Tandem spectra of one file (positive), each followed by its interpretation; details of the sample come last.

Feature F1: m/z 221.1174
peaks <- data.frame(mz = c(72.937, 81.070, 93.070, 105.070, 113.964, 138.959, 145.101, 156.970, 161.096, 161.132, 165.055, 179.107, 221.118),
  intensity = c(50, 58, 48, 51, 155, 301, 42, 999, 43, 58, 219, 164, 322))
Likely formula C13H16O3 ([M+H]+, ion C13H17O3+). Some main peaks are unassigned, so the spectrum may be mixed. RT 6.4 min.

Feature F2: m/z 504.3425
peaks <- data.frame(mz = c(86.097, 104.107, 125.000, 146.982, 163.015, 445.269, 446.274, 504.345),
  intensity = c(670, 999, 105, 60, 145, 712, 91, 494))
Likely the lipid LPC O-16:0 (C24H52NO6P, [M+Na]+). This ion alone may not settle the call. RT 6.4 min.
Peak assignments: 86.097 C5H12N+ | 104.107 C5H14NO+ | 146.982 C2H5NaO4P+ | 445.269 C21H43NaO6P+ (loss of C3H9N) | 504.345 C24H52NNaO6P+ (precursor)

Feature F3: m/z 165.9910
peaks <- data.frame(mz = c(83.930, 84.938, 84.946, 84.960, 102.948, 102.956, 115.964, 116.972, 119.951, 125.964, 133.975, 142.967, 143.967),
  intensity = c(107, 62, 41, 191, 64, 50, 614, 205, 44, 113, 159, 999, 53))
Likely inorganic or metal-containing ion. RT 6.4 min.

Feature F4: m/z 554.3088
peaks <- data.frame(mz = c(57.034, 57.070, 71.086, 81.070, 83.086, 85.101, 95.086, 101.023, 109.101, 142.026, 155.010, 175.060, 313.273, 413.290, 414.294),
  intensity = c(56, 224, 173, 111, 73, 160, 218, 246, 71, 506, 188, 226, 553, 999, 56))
Likely the lipid PE 20:1;O2 (C25H48NO10P, [M+H]+). RT 6.4 min.
Peak assignments: 57.034 C3H5O+ | 57.070 C4H9+ | 71.086 C5H11+ | 81.070 C6H9+ | 83.086 C6H11+ | 85.101 C6H13+ | 95.086 C7H11+ | 101.023 C4H5O3+ | 109.101 C8H13+ | 142.026 C2H9NO4P+ | 155.010 C3H8O5P+ | 175.060 C7H11O5+ | 313.273 C19H37O3+ | 413.290 C23H41O6+

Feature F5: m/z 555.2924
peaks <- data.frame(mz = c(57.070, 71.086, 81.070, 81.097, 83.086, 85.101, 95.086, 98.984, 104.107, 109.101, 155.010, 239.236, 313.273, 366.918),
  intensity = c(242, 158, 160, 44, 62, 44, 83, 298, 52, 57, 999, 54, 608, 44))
Tentatively the lipid LPI 16:0 (C25H49O12P, [M+H-H2O]+). RT 6.4 min.
Peak assignments: 57.070 C4H9+ | 71.086 C5H11+ | 81.070 C6H9+ | 83.086 C6H11+ | 85.101 C6H13+ | 95.086 C7H11+ | 98.984 H4O4P+ | 109.101 C8H13+ | 155.010 C3H8O5P+ | 313.273 C19H37O3+

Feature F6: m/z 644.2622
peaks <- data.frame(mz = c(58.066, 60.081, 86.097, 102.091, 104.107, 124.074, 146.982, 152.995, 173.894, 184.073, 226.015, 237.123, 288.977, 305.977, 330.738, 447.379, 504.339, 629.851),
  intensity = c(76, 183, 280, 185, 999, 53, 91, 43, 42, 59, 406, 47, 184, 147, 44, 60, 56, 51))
Small ions: 104.107 C5H14NO+, 102.091 C5H12NO+, 86.097 C5H12N+, 60.081 C3H10N+, 58.066 C3H8N+. Possible markers: 104.107 (choline). No formula scored well. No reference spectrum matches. RT 6.4 min.

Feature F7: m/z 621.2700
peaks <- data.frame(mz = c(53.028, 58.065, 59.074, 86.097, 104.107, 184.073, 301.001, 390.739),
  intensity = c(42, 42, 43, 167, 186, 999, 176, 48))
Small ions: 104.107 C5H14NO+, 86.097 C5H12N+. Possible markers: 104.107 (choline). No formula scored well. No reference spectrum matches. RT 6.4 min.

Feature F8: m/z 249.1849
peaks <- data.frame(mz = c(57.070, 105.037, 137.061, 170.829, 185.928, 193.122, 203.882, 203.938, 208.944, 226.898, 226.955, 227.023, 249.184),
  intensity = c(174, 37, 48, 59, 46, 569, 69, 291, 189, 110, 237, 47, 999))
[M+H]+ of C16H24O2, probably 3',5'-Bis(tert-butyl)-4'-hydroxyacetophenone, CC(=O)c1cc(C(C)(C)C)c(O)c(C(C)(C)C)c1. RT 6.4 min.

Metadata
Sample origin: Mus musculus
Mass spectrometer: Q Exactive
Method: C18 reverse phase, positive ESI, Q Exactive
Sex: female
Extract: methanol-water (1:1)
Material: uterus
Title: ABX 3D Mouse Plates 17-21
Keywords: Antibiotics, mouse models
